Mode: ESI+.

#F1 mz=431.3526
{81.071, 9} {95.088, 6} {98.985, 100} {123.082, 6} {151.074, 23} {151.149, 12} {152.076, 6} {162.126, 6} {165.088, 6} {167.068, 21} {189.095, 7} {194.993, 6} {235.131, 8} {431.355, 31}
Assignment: Best ion formula, uncertain: C28H47O3+. This scan alone may not settle the call. Much of the strong signal is not assigned to this ion. Observed at 7.7 min.

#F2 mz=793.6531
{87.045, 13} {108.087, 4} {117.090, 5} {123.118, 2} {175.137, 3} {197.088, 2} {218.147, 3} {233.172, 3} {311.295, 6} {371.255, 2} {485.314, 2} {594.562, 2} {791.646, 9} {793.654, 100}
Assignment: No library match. No formula scored well. Observed at 7.7 min.

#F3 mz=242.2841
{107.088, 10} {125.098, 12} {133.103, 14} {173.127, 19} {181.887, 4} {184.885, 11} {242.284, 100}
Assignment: Composition C16H36N+; not identified further. Observed at 6.1 min.

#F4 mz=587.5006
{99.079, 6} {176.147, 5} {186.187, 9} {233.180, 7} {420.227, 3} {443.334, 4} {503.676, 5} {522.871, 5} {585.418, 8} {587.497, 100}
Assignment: Composition C36H68NaO4+; not identified further. This ion alone may not settle the call. Observed at 6.1 min.

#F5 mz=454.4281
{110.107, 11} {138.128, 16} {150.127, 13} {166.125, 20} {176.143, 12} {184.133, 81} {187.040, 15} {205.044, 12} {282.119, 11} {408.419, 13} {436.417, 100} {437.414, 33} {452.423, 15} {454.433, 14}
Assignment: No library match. No formula scored well. Mass differences fit H2O to 436.417. Observed at 7.6 min.

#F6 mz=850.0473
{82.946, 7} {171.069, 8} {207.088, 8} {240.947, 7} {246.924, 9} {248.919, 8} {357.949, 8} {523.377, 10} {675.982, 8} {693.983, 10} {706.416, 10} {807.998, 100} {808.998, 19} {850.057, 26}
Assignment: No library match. No formula scored well. Mass differences fit C3H6 to 807.998. Observed at 6.6 min.

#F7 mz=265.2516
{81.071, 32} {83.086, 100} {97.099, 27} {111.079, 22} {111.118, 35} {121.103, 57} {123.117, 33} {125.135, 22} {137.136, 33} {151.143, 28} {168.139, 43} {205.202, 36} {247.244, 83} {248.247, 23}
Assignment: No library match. No formula scored well. Observed at 7.4 min.

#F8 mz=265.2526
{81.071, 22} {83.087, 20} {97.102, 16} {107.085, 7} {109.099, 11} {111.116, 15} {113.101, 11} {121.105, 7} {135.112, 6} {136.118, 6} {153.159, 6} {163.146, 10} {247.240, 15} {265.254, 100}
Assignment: Composition C18H33O+; not identified further. May be an in-source fragment. Observed at 7.4 min.

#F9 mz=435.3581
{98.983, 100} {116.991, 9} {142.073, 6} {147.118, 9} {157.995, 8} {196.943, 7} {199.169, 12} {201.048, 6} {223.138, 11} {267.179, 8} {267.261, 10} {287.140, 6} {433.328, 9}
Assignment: Best ion formula, uncertain: C24H52O4P+. Observed at 7.0 min.
Candidates for C24H51O4P [M+H]+, with the chance of each: 0.26 Tris(2-ethylhexyl)phosphate, CCCCC(CC)COP(=O)(OCC(CC)CCCC)OCC(CC)CCCC | 0.74 none of these
Peak assignments: 98.983 H4O4P+

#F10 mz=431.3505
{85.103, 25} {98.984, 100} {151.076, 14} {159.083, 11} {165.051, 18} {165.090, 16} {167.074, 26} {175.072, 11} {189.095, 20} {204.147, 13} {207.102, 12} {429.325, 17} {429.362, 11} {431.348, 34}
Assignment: Best ion formula, uncertain: C28H47O3+. This scan alone may not settle the call. Much of the strong signal is not assigned to this ion. Observed at 7.7 min.

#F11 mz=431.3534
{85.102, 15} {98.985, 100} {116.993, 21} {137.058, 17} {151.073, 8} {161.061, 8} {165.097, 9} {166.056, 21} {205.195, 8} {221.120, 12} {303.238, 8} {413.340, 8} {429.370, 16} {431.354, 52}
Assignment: Best ion formula, uncertain: C28H47O3+. This scan alone may not settle the call. Much of the strong signal is not assigned to this ion. Observed at 7.7 min.

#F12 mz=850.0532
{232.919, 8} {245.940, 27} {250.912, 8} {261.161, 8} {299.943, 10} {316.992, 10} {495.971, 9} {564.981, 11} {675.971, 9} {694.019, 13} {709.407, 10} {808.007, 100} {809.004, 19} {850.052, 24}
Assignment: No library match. No formula scored well. Mass differences fit C3H6 to 808.007. Observed at 6.4 min.

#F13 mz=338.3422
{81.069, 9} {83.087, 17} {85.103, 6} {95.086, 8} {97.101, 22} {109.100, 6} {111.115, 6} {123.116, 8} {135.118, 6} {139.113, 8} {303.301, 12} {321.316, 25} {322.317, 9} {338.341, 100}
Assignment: Composition C22H44NO+; not identified further. This scan alone may not settle the call. Observed at 7.6 min.

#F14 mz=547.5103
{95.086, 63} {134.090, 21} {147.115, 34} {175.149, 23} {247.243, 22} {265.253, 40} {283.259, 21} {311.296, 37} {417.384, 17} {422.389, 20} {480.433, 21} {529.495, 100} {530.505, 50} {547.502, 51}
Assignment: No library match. Candidate ion formulas, none certain: C36H67O3+ 0.47. Observed at 7.6 min.

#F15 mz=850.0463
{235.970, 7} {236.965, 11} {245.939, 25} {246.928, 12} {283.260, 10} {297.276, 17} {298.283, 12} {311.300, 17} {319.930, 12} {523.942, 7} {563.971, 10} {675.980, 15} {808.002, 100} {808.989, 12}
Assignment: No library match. No formula scored well. Mass differences fit C3H6 to 808.002. Observed at 7.2 min.

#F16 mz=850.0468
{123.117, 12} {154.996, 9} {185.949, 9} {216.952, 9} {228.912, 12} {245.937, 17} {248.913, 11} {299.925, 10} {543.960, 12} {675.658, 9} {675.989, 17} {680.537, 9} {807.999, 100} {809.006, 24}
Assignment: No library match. No formula scored well. Mass differences fit C3H6 to 807.999. Observed at 6.6 min.

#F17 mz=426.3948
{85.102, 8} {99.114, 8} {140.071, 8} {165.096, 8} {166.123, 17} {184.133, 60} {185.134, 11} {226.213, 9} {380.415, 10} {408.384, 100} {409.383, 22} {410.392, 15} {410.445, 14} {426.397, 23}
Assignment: C26H52NO3+; most likely C26H51NO3 as [M+H]+. No structure assigned. Observed at 7.0 min.
Peak assignments: 85.102 C6H13+ | 140.071 C7H10NO2+ | 166.123 C10H16NO+ | 184.133 C10H18NO2+ | 408.384 C26H50NO2+ (loss of H2O) | 426.397 C26H52NO3+ (precursor)

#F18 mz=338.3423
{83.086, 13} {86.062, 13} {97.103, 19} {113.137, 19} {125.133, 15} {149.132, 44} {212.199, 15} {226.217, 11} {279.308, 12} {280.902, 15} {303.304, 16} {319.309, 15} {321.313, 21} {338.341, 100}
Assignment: Probably FA 22:1 amide, C22H43NO, as [M+H]+. Observed at 7.2 min.

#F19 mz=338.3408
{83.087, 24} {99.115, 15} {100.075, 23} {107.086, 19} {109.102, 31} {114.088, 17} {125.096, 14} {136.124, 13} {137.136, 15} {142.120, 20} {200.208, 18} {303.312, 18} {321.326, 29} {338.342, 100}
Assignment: Composition C22H44NO+; not identified further. This scan alone may not settle the call. Observed at 7.2 min.

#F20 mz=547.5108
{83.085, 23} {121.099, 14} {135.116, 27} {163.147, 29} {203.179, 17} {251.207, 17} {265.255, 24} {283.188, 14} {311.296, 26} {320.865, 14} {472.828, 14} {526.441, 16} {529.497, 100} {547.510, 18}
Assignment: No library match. Candidate ion formulas, none certain: C36H67O3+ 0.79. Top candidate: [M+H]+ of C36H66O3. Assuming C36H67O3+: peaks explained: 529.497 C36H65O2+, 311.296 C20H39O2+, 203.179 C15H23+, 163.147 C12H19+, 135.116 C10H15+, 83.085 C6H11+. Mass differences fit H2O to 529.497. Observed at 7.3 min.

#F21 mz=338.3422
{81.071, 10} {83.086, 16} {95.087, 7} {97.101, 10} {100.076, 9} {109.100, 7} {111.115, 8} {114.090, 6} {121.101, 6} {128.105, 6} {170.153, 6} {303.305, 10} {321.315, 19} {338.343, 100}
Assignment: C22H44NO+; most likely C22H43NO as [M+H]+. No structure assigned. Class: Fatty Acyls. Observed at 7.7 min.
Peak assignments: 83.086 C6H11+ | 97.101 C7H13+ | 100.076 C5H10NO+ | 109.100 C8H13+ | 114.090 C6H12NO+ | 121.101 C9H13+ | 170.153 C10H20NO+ (loss of C12H24) | 303.305 C22H39+ (loss of H2O + NH3) | 321.315 C22H41O+ (loss of NH3) | 338.343 C22H44NO+ (precursor)

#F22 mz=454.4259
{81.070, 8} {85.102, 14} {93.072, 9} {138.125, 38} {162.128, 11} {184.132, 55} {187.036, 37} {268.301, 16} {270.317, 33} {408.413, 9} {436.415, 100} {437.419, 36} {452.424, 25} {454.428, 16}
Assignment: [M+H]+ of C28H55NO3; a weak lead is 10-(octadecylamino)-10-oxodecanoic acid, CCCCCCCCCCCCCCCCCCNC(=O)CCCCCCCCC(=O)O or something close to it. Observed at 7.6 min.
Candidates for C28H55NO3 [M+H]+, with the chance of each: 0.61 10-(octadecylamino)-10-oxodecanoic acid, CCCCCCCCCCCCCCCCCCNC(=O)CCCCCCCCC(=O)O | 0.39 none of these
Peak assignments: 81.070 C6H9+ | 162.128 C11H16N+ | 184.132 C10H18NO2+ | 268.301 C18H38N+ (loss of C10H18O3) | 270.317 C18H40N+ (loss of C10H16O3) | 436.415 C28H54NO2+ (loss of H2O) | 454.428 C28H56NO3+ (precursor)

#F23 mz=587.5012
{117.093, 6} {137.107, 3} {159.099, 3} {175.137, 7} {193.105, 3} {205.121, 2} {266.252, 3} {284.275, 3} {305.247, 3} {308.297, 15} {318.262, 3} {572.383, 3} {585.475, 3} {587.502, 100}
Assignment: Composition C36H68NaO4+; not identified further. This ion alone may not settle the call. Observed at 7.6 min.

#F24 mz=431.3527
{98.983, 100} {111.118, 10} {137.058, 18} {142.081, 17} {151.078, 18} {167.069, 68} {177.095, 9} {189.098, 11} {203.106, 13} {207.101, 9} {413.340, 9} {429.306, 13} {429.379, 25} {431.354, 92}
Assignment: Best ion formula, uncertain: C28H47O3+. Observed at 7.7 min.

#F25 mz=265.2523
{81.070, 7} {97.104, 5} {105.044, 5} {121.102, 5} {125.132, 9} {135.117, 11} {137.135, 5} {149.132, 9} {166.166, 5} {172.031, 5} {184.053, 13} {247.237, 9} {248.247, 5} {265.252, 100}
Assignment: Composition C18H33O+; not identified further. Observed at 7.4 min.

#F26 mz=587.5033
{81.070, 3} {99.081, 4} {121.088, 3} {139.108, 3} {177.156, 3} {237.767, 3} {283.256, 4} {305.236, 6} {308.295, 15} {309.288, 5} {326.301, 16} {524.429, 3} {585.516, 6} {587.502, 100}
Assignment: Best ion formula, uncertain: C36H68NaO4+. This ion alone may not settle the call. Observed at 7.6 min.

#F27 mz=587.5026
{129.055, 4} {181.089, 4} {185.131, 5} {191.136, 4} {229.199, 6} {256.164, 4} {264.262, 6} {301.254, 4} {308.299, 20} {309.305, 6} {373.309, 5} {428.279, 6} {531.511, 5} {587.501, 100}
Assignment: Composition C36H68NaO4+; not identified further. This ion alone may not settle the call. Observed at 7.6 min.

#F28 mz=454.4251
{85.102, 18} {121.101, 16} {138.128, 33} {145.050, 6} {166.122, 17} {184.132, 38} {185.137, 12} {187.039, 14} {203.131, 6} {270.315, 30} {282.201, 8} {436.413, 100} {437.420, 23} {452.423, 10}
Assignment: [M+H]+ of C28H55NO3; a weak lead is 10-(octadecylamino)-10-oxodecanoic acid, CCCCCCCCCCCCCCCCCCNC(=O)CCCCCCCCC(=O)O or something close to it. Class: Fatty Acyls. Observed at 7.6 min.
Candidates for C28H55NO3 [M+H]+, with the chance of each: 0.63 10-(octadecylamino)-10-oxodecanoic acid, CCCCCCCCCCCCCCCCCCNC(=O)CCCCCCCCC(=O)O | 0.37 none of these
Peak assignments: 121.101 C9H13+ | 138.128 C9H16N+ | 166.122 C10H16NO+ | 184.132 C10H18NO2+ | 270.315 C18H40N+ (loss of C10H16O3) | 436.413 C28H54NO2+ (loss of H2O)

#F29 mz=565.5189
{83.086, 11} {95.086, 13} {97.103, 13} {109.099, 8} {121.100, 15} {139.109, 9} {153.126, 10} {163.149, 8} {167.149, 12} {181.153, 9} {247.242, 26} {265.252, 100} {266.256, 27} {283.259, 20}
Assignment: Composition C36H69O4+; not identified further. This scan alone may not settle the call. Observed at 6.0 min.
Peak assignments: 83.086 C6H11+ | 95.086 C7H11+ | 121.100 C9H13+ | 247.242 C18H31+ | 265.252 C18H33O+

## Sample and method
Instrument: maXis
Run type: blank
Project: AMG 500 09202016
MassIVE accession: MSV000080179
